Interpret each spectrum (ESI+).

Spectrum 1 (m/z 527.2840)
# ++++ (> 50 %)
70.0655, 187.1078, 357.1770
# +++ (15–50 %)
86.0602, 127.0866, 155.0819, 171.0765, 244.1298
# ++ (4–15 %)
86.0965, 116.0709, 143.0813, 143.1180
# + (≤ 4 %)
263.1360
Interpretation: Likely formula C23H38N6O8 ([M+H]+, ion C23H39N6O8+). Estimated probability 0.87. Elutes at 2.9 min.
Assigned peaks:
  70.0655 = C4H8N+
  86.0602 = C4H8NO+
  86.0965 = C5H12N+
  116.0709 = C5H10NO2+
  127.0866 = C6H11N2O+
  143.0813 = C6H11N2O2+
  143.1180 = C7H15N2O+
  155.0819 = C7H11N2O2+
  171.0765 = C7H11N2O3+
  187.1078 = C8H15N2O3+
  244.1298 = C10H18N3O4+
  357.1770 = C15H25N4O6+ (loss of C8H14N2O2)

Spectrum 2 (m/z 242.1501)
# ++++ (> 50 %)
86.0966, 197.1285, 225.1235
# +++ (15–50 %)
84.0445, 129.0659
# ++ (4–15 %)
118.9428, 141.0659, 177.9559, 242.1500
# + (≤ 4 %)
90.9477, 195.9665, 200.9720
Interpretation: Tentatively CC(C)CC1NC(=O)C(CCC(N)=O)NC1=O or a related isomer (C11H19N3O3, [M+H]+). Class: Carboxylic acids and derivatives. Estimated probability 0.64. Elutes at 3.0 min.
Assigned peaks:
  84.0445 = C4H6NO+ (loss of C7H14N2O2)
  86.0966 = C5H12N+ (loss of C6H8N2O3)
  129.0659 = C5H9N2O2+ (loss of C6H11NO)
  141.0659 = C6H9N2O2+ (loss of C5H11NO)
  197.1285 = C10H17N2O2+ (loss of CH3NO)
  225.1235 = C11H17N2O3+ (loss of NH3)
  242.1500 = C11H20N3O3+ (precursor)
Possible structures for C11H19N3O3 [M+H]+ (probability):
  CC(C)CC1NC(=O)C(CCC(N)=O)NC1=O, p=64%
  3-(5-butan-2-yl-3,6-dioxopiperazin-2-yl)propanamide, CCC(C)C1NC(=O)C(CCC(N)=O)NC1=O (in silico), p=3%
  other, p=33%

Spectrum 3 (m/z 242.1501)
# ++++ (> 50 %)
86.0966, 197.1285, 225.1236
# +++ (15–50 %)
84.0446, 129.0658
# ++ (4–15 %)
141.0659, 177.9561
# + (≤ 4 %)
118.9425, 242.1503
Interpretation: Tentatively CC(C)CC1NC(=O)C(CCC(N)=O)NC1=O or a related isomer (C11H19N3O3, [M+H]+). Class: Carboxylic acids and derivatives. Estimated probability 0.64. Elutes at 2.9 min.
Assigned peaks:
  84.0446 = C4H6NO+ (loss of C7H14N2O2)
  86.0966 = C5H12N+ (loss of C6H8N2O3)
  129.0658 = C5H9N2O2+ (loss of C6H11NO)
  141.0659 = C6H9N2O2+ (loss of C5H11NO)
  197.1285 = C10H17N2O2+ (loss of CH3NO)
  225.1236 = C11H17N2O3+ (loss of NH3)
  242.1503 = C11H20N3O3+ (precursor)
Possible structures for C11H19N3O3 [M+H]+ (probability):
  CC(C)CC1NC(=O)C(CCC(N)=O)NC1=O, p=64%
  3-(5-butan-2-yl-3,6-dioxopiperazin-2-yl)propanamide, CCC(C)C1NC(=O)C(CCC(N)=O)NC1=O (in silico), p=3%
  other, p=33%

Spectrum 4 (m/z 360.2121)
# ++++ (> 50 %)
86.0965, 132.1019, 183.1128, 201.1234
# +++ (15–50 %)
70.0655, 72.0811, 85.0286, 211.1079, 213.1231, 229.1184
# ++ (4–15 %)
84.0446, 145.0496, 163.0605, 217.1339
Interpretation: Best ion formula, uncertain: C16H30N3O6+. This scan alone may not settle the call. Estimated probability 0.61. Elutes at 3.1 min.
Assigned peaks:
  70.0655 = C4H8N+
  72.0811 = C4H10N+
  84.0446 = C4H6NO+
  85.0286 = C4H5O2+
  86.0965 = C5H12N+
  132.1019 = C6H14NO2+
  145.0496 = C6H9O4+
  163.0605 = C6H11O5+ (loss of C10H19N3O)
  183.1128 = C9H15N2O2+ (loss of C7H15NO4)
  201.1234 = C9H17N2O3+ (loss of C7H13NO3)
  211.1079 = C10H15N2O3+ (loss of C6H15NO3)
  213.1231 = C10H17N2O3+ (loss of C6H13NO3)
  217.1339 = C13H17N2O+ (loss of C3H13NO5)
  229.1184 = C10H17N2O4+ (loss of C6H13NO2)
Possible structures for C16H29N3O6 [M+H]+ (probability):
  Glu-Ile-Val, CCC(C)C(NC(=O)C(N)CCC(=O)O)C(=O)NC(C(=O)O)C(C)C, p=19%
  Glu-Leu-Val, CC(C)CC(NC(=O)C(N)CCC(=O)O)C(=O)NC(C(=O)O)C(C)C, p=5%
  other, p=76%

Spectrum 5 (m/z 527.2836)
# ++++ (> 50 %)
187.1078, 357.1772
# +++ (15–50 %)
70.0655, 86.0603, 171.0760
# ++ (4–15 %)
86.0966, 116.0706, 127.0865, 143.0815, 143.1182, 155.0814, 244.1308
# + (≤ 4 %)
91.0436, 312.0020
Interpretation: Likely formula C23H38N6O8 ([M+H]+, ion C23H39N6O8+). Estimated probability 0.87. Elutes at 3.1 min.
Assigned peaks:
  70.0655 = C4H8N+
  86.0603 = C4H8NO+
  86.0966 = C5H12N+
  116.0706 = C5H10NO2+
  127.0865 = C6H11N2O+
  143.0815 = C6H11N2O2+
  143.1182 = C7H15N2O+
  155.0814 = C7H11N2O2+
  171.0760 = C7H11N2O3+
  187.1078 = C8H15N2O3+
  357.1772 = C15H25N4O6+ (loss of C8H14N2O2)

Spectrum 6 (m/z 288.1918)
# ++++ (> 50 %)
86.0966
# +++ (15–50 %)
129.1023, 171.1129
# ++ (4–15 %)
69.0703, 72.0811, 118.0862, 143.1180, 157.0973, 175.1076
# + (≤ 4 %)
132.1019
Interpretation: Tentatively Ile-Gly-Val, CCC(C)C(N)C(=O)NCC(=O)NC(C(=O)O)C(C)C or a related isomer (C13H25N3O4, [M+H]+). Class: Polypeptides. Estimated probability 0.57. Elutes at 3.0 min.
Assigned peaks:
  69.0703 = C5H9+
  72.0811 = C4H10N+
  86.0966 = C5H12N+
  118.0862 = C5H12NO2+ (loss of C8H14N2O2)
  129.1023 = C6H13N2O+ (loss of C7H13NO3)
  143.1180 = C7H15N2O+ (loss of C6H11NO3)
  157.0973 = C7H13N2O2+ (loss of C6H13NO2)
  171.1129 = C8H15N2O2+ (loss of C5H11NO2)
  175.1076 = C7H15N2O3+ (loss of C6H11NO)
Possible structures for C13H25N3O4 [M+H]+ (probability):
  Ile-Gly-Val, CCC(C)C(N)C(=O)NCC(=O)NC(C(=O)O)C(C)C, p=57%
  Leu-Gly-Val, CC(C)CC(N)C(=O)NCC(=O)NC(C(=O)O)C(C)C, p=6%
  other, p=37%

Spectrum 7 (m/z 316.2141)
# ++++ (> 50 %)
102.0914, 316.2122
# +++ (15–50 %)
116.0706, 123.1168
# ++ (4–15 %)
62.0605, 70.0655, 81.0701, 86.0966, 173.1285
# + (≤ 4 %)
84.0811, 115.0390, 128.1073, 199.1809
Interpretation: By mass alone: 123.1168 C9H15+, 116.0706 C5H10NO2+, 102.0914 C5H12NO+, 86.0966 C5H12N+, 70.0655 C4H8N+, 62.0605 C2H8NO+. Elutes at 3.0 min.

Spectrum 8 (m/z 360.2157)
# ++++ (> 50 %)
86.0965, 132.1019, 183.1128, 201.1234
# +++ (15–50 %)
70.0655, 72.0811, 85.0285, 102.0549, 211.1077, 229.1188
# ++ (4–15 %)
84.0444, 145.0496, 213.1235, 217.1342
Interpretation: Best ion formula, uncertain: C21H30NO4+. This spectrum alone may not be enough to confirm it. Estimated probability 0.59. Elutes at 3.1 min.
Assigned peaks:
  70.0655 = C4H8N+
  72.0811 = C4H10N+
  84.0444 = C4H6NO+
  85.0285 = C4H5O2+
  86.0965 = C5H12N+
  102.0549 = C4H8NO2+
  132.1019 = C6H14NO2+
  145.0496 = C6H9O4+

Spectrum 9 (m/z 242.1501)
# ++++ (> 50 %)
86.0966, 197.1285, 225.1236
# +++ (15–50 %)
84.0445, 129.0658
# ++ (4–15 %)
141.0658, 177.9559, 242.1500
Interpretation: Tentatively CC(C)CC1NC(=O)C(CCC(N)=O)NC1=O or a related isomer (C11H19N3O3, [M+H]+). Estimated probability 0.64. Elutes at 2.8 min.
Assigned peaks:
  84.0445 = C4H6NO+ (loss of C7H14N2O2)
  86.0966 = C5H12N+ (loss of C6H8N2O3)
  129.0658 = C5H9N2O2+ (loss of C6H11NO)
  141.0658 = C6H9N2O2+ (loss of C5H11NO)
  197.1285 = C10H17N2O2+ (loss of CH3NO)
  225.1236 = C11H17N2O3+ (loss of NH3)
  242.1500 = C11H20N3O3+ (precursor)
Possible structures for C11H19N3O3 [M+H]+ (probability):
  CC(C)CC1NC(=O)C(CCC(N)=O)NC1=O, p=64%
  3-(5-butan-2-yl-3,6-dioxopiperazin-2-yl)propanamide, CCC(C)C1NC(=O)C(CCC(N)=O)NC1=O (in silico), p=3%
  other, p=33%

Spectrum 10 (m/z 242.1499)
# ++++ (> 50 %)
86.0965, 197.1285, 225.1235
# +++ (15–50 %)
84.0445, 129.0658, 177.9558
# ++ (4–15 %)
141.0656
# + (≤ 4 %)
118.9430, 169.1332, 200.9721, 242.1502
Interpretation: Tentatively CC(C)CC1NC(=O)C(CCC(N)=O)NC1=O or a related isomer (C11H19N3O3, [M+H]+). Class: Carboxylic acids and derivatives. Estimated probability 0.64. Elutes at 3.0 min.
Assigned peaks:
  84.0445 = C4H6NO+ (loss of C7H14N2O2)
  86.0965 = C5H12N+ (loss of C6H8N2O3)
  129.0658 = C5H9N2O2+ (loss of C6H11NO)
  141.0656 = C6H9N2O2+ (loss of C5H11NO)
  197.1285 = C10H17N2O2+ (loss of CH3NO)
  225.1235 = C11H17N2O3+ (loss of NH3)
  242.1502 = C11H20N3O3+ (precursor)
Possible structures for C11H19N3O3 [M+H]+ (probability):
  CC(C)CC1NC(=O)C(CCC(N)=O)NC1=O, p=64%
  3-(5-butan-2-yl-3,6-dioxopiperazin-2-yl)propanamide, CCC(C)C1NC(=O)C(CCC(N)=O)NC1=O (in silico), p=3%
  other, p=33%

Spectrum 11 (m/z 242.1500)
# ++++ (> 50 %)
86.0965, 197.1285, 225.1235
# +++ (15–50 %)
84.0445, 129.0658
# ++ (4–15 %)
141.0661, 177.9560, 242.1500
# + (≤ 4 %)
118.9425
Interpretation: Tentatively CC(C)CC1NC(=O)C(CCC(N)=O)NC1=O or a related isomer (C11H19N3O3, [M+H]+). Estimated probability 0.64. Elutes at 3.1 min.
Assigned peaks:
  84.0445 = C4H6NO+ (loss of C7H14N2O2)
  86.0965 = C5H12N+ (loss of C6H8N2O3)
  129.0658 = C5H9N2O2+ (loss of C6H11NO)
  141.0661 = C6H9N2O2+ (loss of C5H11NO)
  197.1285 = C10H17N2O2+ (loss of CH3NO)
  225.1235 = C11H17N2O3+ (loss of NH3)
  242.1500 = C11H20N3O3+ (precursor)
Possible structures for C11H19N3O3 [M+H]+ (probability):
  CC(C)CC1NC(=O)C(CCC(N)=O)NC1=O, p=64%
  3-(5-butan-2-yl-3,6-dioxopiperazin-2-yl)propanamide, CCC(C)C1NC(=O)C(CCC(N)=O)NC1=O (in silico), p=3%
  other, p=33%

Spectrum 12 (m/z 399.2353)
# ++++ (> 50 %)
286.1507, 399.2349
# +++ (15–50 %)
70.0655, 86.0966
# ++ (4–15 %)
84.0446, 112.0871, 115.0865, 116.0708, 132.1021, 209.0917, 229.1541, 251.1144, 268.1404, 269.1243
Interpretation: Likely magnesium adduct ion: MgC18H35N2O6+. Estimated probability 0.51. Elutes at 2.8 min.

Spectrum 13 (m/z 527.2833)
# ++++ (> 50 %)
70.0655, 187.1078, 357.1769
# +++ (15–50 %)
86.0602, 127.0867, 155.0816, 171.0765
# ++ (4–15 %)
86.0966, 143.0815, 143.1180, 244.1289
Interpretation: Likely formula C23H38N6O8 ([M+H]+, ion C23H39N6O8+). Estimated probability 0.87. Elutes at 2.9 min.
Assigned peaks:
  70.0655 = C4H8N+
  86.0602 = C4H8NO+
  86.0966 = C5H12N+
  127.0867 = C6H11N2O+
  143.0815 = C6H11N2O2+
  143.1180 = C7H15N2O+
  155.0816 = C7H11N2O2+
  171.0765 = C7H11N2O3+
  187.1078 = C8H15N2O3+
  244.1289 = C10H18N3O4+
  357.1769 = C15H25N4O6+ (loss of C8H14N2O2)

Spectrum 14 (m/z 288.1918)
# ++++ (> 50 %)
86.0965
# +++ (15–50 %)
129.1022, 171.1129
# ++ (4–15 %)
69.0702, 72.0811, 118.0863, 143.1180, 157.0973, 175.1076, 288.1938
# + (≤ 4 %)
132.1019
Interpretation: Tentatively Ile-Gly-Val, CCC(C)C(N)C(=O)NCC(=O)NC(C(=O)O)C(C)C or a related isomer (C13H25N3O4, [M+H]+). Class: Polypeptides. Estimated probability 0.57. Elutes at 3.1 min.
Assigned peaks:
  69.0702 = C5H9+
  72.0811 = C4H10N+
  86.0965 = C5H12N+
  118.0863 = C5H12NO2+ (loss of C8H14N2O2)
  129.1022 = C6H13N2O+ (loss of C7H13NO3)
  143.1180 = C7H15N2O+ (loss of C6H11NO3)
  157.0973 = C7H13N2O2+ (loss of C6H13NO2)
  171.1129 = C8H15N2O2+ (loss of C5H11NO2)
  175.1076 = C7H15N2O3+ (loss of C6H11NO)
  288.1938 = C13H26N3O4+ (precursor)
Possible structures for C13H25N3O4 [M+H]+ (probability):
  Ile-Gly-Val, CCC(C)C(N)C(=O)NCC(=O)NC(C(=O)O)C(C)C, p=57%
  Leu-Gly-Val, CC(C)CC(N)C(=O)NCC(=O)NC(C(=O)O)C(C)C, p=6%
  other, p=37%

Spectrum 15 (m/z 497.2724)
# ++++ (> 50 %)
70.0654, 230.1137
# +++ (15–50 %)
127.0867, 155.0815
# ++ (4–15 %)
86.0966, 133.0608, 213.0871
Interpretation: Tentatively CCC(C)C(NC(=O)C1CCCN1C(=O)CN)C(=O)N1CCCC1C(=O)NC(CC(N)=O)C(=O)O or a related isomer (C22H36N6O7, [M+H]+). Class: Polypeptides. Estimated probability 0.52. Elutes at 3.1 min.
Assigned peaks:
  70.0654 = C4H8N+
  86.0966 = C5H12N+
  127.0867 = C6H11N2O+
  133.0608 = C4H9N2O3+
  155.0815 = C7H11N2O2+
  213.0871 = C9H13N2O4+
  230.1137 = C9H16N3O4+
Possible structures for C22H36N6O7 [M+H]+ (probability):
  CCC(C)C(NC(=O)C1CCCN1C(=O)CN)C(=O)N1CCCC1C(=O)NC(CC(N)=O)C(=O)O, p=20%
  CC(C)CC(NC(=O)C1CCCN1C(=O)CN)C(=O)N1CCCC1C(=O)NC(CC(N)=O)C(=O)O (in silico), p=6%
  other, p=74%

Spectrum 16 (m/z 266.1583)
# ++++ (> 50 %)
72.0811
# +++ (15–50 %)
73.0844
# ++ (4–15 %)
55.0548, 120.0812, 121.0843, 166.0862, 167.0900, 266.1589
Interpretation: [M+H]+ of C14H20N2O3; probably Valylphenylalanine, CC(C)C(N)C(=O)NC(Cc1ccccc1)C(=O)O or a near isomer. Class: Carboxylic acids and derivatives. What was isolated is the M+1 isotope of that ion. Estimated probability 0.70. Elutes at 3.1 min.

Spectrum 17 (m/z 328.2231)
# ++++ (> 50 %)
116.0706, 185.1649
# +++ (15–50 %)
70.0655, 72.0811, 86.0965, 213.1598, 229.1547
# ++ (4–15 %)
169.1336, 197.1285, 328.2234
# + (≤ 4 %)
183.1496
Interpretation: Tentatively Leu-Val-Pro, CC(C)CC(N)C(=O)NC(C(=O)N1CCCC1C(=O)O)C(C)C or a related isomer (C16H29N3O4, [M+H]+). Class: Carboxylic acids and derivatives. Estimated probability 0.52. Elutes at 3.1 min.
Assigned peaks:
  70.0655 = C4H8N+
  72.0811 = C4H10N+
  86.0965 = C5H12N+
  116.0706 = C5H10NO2+
  169.1336 = C9H17N2O+ (loss of C7H13NO3)
  185.1649 = C10H21N2O+ (loss of C6H9NO3)
  197.1285 = C10H17N2O2+ (loss of C6H13NO2)
  213.1598 = C11H21N2O2+ (loss of C5H9NO2)
  229.1547 = C11H21N2O3+ (loss of C5H9NO)
  328.2234 = C16H30N3O4+ (precursor)
Possible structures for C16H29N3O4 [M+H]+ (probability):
  Ile-Val-Pro, CCC(C)C(N)C(=O)NC(C(=O)N1CCCC1C(=O)O)C(C)C, p=10%
  Val-Ile-Pro, CCC(C)C(NC(=O)C(N)C(C)C)C(=O)N1CCCC1C(=O)O, p=8%
  Leu-Val-Pro, CC(C)CC(N)C(=O)NC(C(=O)N1CCCC1C(=O)O)C(C)C, p=6%
  Val-Leu-Pro, CC(C)CC(NC(=O)C(N)C(C)C)C(=O)N1CCCC1C(=O)O, p=4%
  other, p=72%

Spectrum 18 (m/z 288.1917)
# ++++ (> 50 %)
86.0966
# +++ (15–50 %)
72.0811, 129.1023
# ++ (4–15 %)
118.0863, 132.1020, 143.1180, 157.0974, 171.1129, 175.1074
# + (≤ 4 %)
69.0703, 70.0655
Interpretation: Tentatively Ile-Gly-Val, CCC(C)C(N)C(=O)NCC(=O)NC(C(=O)O)C(C)C or a related isomer (C13H25N3O4, [M+H]+). Class: Polypeptides. Estimated probability 0.57. Elutes at 2.9 min.
Assigned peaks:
  72.0811 = C4H10N+
  86.0966 = C5H12N+
  118.0863 = C5H12NO2+ (loss of C8H14N2O2)
  129.1023 = C6H13N2O+ (loss of C7H13NO3)
  132.1020 = C6H14NO2+ (loss of C7H12N2O2)
  143.1180 = C7H15N2O+ (loss of C6H11NO3)
  157.0974 = C7H13N2O2+ (loss of C6H13NO2)
  171.1129 = C8H15N2O2+ (loss of C5H11NO2)
  175.1074 = C7H15N2O3+ (loss of C6H11NO)
Possible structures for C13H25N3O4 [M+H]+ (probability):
  Ile-Gly-Val, CCC(C)C(N)C(=O)NCC(=O)NC(C(=O)O)C(C)C, p=57%
  Leu-Gly-Val, CC(C)CC(N)C(=O)NCC(=O)NC(C(=O)O)C(C)C, p=6%
  other, p=37%

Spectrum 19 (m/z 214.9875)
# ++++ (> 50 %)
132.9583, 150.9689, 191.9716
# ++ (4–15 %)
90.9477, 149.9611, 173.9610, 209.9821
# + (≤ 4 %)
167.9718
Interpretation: Reads as inorganic or metal-containing ion. Estimated probability 0.80. Elutes at 3.1 min.

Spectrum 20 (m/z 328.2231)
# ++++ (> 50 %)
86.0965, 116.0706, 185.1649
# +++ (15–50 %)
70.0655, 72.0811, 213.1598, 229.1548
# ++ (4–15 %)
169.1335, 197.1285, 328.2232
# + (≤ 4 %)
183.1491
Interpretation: Tentatively Leu-Val-Pro, CC(C)CC(N)C(=O)NC(C(=O)N1CCCC1C(=O)O)C(C)C or a related isomer (C16H29N3O4, [M+H]+). Class: Carboxylic acids and derivatives. Estimated probability 0.52. Elutes at 3.0 min.
Assigned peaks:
  70.0655 = C4H8N+
  72.0811 = C4H10N+
  86.0965 = C5H12N+
  116.0706 = C5H10NO2+
  169.1335 = C9H17N2O+ (loss of C7H13NO3)
  185.1649 = C10H21N2O+ (loss of C6H9NO3)
  197.1285 = C10H17N2O2+ (loss of C6H13NO2)
  213.1598 = C11H21N2O2+ (loss of C5H9NO2)
  229.1548 = C11H21N2O3+ (loss of C5H9NO)
  328.2232 = C16H30N3O4+ (precursor)
Possible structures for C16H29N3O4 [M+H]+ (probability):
  Ile-Val-Pro, CCC(C)C(N)C(=O)NC(C(=O)N1CCCC1C(=O)O)C(C)C, p=10%
  Val-Ile-Pro, CCC(C)C(NC(=O)C(N)C(C)C)C(=O)N1CCCC1C(=O)O, p=8%
  Leu-Val-Pro, CC(C)CC(N)C(=O)NC(C(=O)N1CCCC1C(=O)O)C(C)C, p=6%
  Val-Leu-Pro, CC(C)CC(NC(=O)C(N)C(C)C)C(=O)N1CCCC1C(=O)O, p=4%
  other, p=72%

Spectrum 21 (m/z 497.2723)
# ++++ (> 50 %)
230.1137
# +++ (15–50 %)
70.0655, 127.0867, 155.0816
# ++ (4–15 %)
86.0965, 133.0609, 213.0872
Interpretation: Tentatively CCC(C)C(NC(=O)C1CCCN1C(=O)CN)C(=O)N1CCCC1C(=O)NC(CC(N)=O)C(=O)O or a related isomer (C22H36N6O7, [M+H]+). Class: Polypeptides. Estimated probability 0.52. Elutes at 2.9 min.
Assigned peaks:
  70.0655 = C4H8N+
  86.0965 = C5H12N+
  127.0867 = C6H11N2O+
  133.0609 = C4H9N2O3+
  155.0816 = C7H11N2O2+
  213.0872 = C9H13N2O4+
  230.1137 = C9H16N3O4+
Possible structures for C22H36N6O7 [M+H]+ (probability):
  CCC(C)C(NC(=O)C1CCCN1C(=O)CN)C(=O)N1CCCC1C(=O)NC(CC(N)=O)C(=O)O, p=20%
  CC(C)CC(NC(=O)C1CCCN1C(=O)CN)C(=O)N1CCCC1C(=O)NC(CC(N)=O)C(=O)O (in silico), p=6%
  other, p=74%

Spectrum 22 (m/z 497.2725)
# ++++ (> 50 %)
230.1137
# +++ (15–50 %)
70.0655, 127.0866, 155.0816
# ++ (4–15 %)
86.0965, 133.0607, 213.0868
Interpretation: Tentatively CCC(C)C(NC(=O)C1CCCN1C(=O)CN)C(=O)N1CCCC1C(=O)NC(CC(N)=O)C(=O)O or a related isomer (C22H36N6O7, [M+H]+). Estimated probability 0.52. Elutes at 2.8 min.
Assigned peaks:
  70.0655 = C4H8N+
  86.0965 = C5H12N+
  127.0866 = C6H11N2O+
  133.0607 = C4H9N2O3+
  155.0816 = C7H11N2O2+
  213.0868 = C9H13N2O4+
  230.1137 = C9H16N3O4+
Possible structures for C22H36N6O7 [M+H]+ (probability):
  CCC(C)C(NC(=O)C1CCCN1C(=O)CN)C(=O)N1CCCC1C(=O)NC(CC(N)=O)C(=O)O, p=20%
  CC(C)CC(NC(=O)C1CCCN1C(=O)CN)C(=O)N1CCCC1C(=O)NC(CC(N)=O)C(=O)O (in silico), p=6%
  other, p=74%

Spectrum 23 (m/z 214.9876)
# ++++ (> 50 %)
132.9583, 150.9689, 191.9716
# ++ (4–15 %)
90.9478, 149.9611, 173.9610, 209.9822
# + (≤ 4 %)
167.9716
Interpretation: Reads as inorganic or metal-containing ion. Estimated probability 0.80. Elutes at 3.0 min.

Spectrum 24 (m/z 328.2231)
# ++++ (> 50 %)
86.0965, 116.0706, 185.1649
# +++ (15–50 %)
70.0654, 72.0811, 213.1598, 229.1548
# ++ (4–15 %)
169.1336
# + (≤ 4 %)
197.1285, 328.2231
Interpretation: Tentatively Leu-Val-Pro, CC(C)CC(N)C(=O)NC(C(=O)N1CCCC1C(=O)O)C(C)C or a related isomer (C16H29N3O4, [M+H]+). Class: Carboxylic acids and derivatives. Estimated probability 0.52. Elutes at 2.8 min.
Assigned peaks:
  70.0654 = C4H8N+
  72.0811 = C4H10N+
  86.0965 = C5H12N+
  116.0706 = C5H10NO2+
  169.1336 = C9H17N2O+ (loss of C7H13NO3)
  185.1649 = C10H21N2O+ (loss of C6H9NO3)
  213.1598 = C11H21N2O2+ (loss of C5H9NO2)
  229.1548 = C11H21N2O3+ (loss of C5H9NO)
  328.2231 = C16H30N3O4+ (precursor)
Possible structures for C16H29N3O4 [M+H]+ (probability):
  Ile-Val-Pro, CCC(C)C(N)C(=O)NC(C(=O)N1CCCC1C(=O)O)C(C)C, p=10%
  Val-Ile-Pro, CCC(C)C(NC(=O)C(N)C(C)C)C(=O)N1CCCC1C(=O)O, p=8%
  Leu-Val-Pro, CC(C)CC(N)C(=O)NC(C(=O)N1CCCC1C(=O)O)C(C)C, p=6%
  Val-Leu-Pro, CC(C)CC(NC(=O)C(N)C(C)C)C(=O)N1CCCC1C(=O)O, p=4%
  other, p=72%

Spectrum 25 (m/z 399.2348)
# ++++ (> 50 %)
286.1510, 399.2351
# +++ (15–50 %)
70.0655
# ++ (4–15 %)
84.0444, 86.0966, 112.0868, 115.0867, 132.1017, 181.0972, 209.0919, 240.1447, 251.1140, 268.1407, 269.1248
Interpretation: Likely magnesium adduct ion: MgC18H35N2O6+. Estimated probability 0.51. Elutes at 3.1 min.

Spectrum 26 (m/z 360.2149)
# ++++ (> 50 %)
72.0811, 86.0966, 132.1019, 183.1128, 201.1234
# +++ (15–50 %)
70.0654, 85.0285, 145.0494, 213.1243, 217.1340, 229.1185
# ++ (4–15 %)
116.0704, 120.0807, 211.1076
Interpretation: Tentatively Glu-Val-Ile, CCC(C)C(NC(=O)C(NC(=O)C(N)CCC(=O)O)C(C)C)C(=O)O or a related isomer (C16H29N3O6, [M+H]+). Estimated probability 0.52. Elutes at 3.0 min.
Assigned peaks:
  70.0654 = C4H8N+
  72.0811 = C4H10N+
  85.0285 = C4H5O2+
  86.0966 = C5H12N+
  116.0704 = C5H10NO2+
  120.0807 = C8H10N+
  132.1019 = C6H14NO2+
  145.0494 = C6H9O4+
  183.1128 = C9H15N2O2+ (loss of C7H15NO4)
  201.1234 = C9H17N2O3+ (loss of C7H13NO3)
  211.1076 = C10H15N2O3+ (loss of C6H15NO3)
  213.1243 = C10H17N2O3+ (loss of C6H13NO3)
  217.1340 = C13H17N2O+ (loss of C3H13NO5)
  229.1185 = C10H17N2O4+ (loss of C6H13NO2)
Possible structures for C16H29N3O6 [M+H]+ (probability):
  Glu-Val-Ile, CCC(C)C(NC(=O)C(NC(=O)C(N)CCC(=O)O)C(C)C)C(=O)O, p=25%
  Glu-Val-Leu, CC(C)CC(NC(=O)C(NC(=O)C(N)CCC(=O)O)C(C)C)C(=O)O, p=13%
  other, p=62%

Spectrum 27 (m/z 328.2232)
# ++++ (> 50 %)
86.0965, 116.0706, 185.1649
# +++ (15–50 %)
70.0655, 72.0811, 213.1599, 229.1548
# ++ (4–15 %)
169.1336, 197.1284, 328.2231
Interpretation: Tentatively Leu-Val-Pro, CC(C)CC(N)C(=O)NC(C(=O)N1CCCC1C(=O)O)C(C)C or a related isomer (C16H29N3O4, [M+H]+). Class: Carboxylic acids and derivatives. Estimated probability 0.52. Elutes at 2.9 min.
Assigned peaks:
  70.0655 = C4H8N+
  72.0811 = C4H10N+
  86.0965 = C5H12N+
  116.0706 = C5H10NO2+
  169.1336 = C9H17N2O+ (loss of C7H13NO3)
  185.1649 = C10H21N2O+ (loss of C6H9NO3)
  197.1284 = C10H17N2O2+ (loss of C6H13NO2)
  213.1599 = C11H21N2O2+ (loss of C5H9NO2)
  229.1548 = C11H21N2O3+ (loss of C5H9NO)
  328.2231 = C16H30N3O4+ (precursor)
Possible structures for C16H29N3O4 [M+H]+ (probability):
  Ile-Val-Pro, CCC(C)C(N)C(=O)NC(C(=O)N1CCCC1C(=O)O)C(C)C, p=10%
  Val-Ile-Pro, CCC(C)C(NC(=O)C(N)C(C)C)C(=O)N1CCCC1C(=O)O, p=8%
  Leu-Val-Pro, CC(C)CC(N)C(=O)NC(C(=O)N1CCCC1C(=O)O)C(C)C, p=6%
  Val-Leu-Pro, CC(C)CC(NC(=O)C(N)C(C)C)C(=O)N1CCCC1C(=O)O, p=4%
  other, p=72%

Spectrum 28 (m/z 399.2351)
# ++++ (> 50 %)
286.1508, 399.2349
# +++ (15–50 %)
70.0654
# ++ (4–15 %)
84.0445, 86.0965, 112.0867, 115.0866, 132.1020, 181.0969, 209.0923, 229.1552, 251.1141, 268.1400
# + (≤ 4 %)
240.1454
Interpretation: Likely magnesium adduct ion: MgC18H35N2O6+. Estimated probability 0.51. Elutes at 2.9 min.

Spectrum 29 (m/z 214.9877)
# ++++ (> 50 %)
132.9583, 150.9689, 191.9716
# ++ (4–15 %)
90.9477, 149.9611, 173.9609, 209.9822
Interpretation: Reads as inorganic or metal-containing ion. Estimated probability 0.80. Elutes at 2.9 min.

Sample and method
Source: Bacteroides thetaiotaomicron
Mass spectrometer: Q Exactive
Medium: PSB
Method: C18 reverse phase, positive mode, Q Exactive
Time: 0 h
Treatment: Cheese extract
Strain: VPI-5482
Extract: C18 SPE, methanol-water (1:1)
Study: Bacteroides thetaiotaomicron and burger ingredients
